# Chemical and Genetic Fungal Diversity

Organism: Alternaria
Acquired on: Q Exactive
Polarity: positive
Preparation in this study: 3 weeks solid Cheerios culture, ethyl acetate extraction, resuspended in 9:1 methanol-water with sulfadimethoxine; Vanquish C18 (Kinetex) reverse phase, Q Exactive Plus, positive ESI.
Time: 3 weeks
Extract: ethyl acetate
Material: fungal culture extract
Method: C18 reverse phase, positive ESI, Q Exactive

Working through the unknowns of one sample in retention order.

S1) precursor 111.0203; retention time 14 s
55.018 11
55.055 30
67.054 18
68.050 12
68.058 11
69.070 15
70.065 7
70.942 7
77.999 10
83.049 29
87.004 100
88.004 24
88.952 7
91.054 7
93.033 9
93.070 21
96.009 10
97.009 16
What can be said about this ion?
By mass alone: 55.018 C3H3O+.

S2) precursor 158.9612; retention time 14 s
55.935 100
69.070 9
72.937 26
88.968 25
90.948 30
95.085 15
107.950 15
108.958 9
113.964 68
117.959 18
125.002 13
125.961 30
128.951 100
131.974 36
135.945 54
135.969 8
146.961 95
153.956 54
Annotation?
Likely inorganic or metal-containing ion. Estimated probability 0.80.

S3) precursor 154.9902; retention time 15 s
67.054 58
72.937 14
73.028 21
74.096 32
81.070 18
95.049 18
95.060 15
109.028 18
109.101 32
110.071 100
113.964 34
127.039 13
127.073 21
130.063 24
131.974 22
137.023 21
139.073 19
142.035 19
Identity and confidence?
Reads as iron adduct ion (FeC4H7N2O+). This scan alone may not settle the call. Estimated probability 0.91.
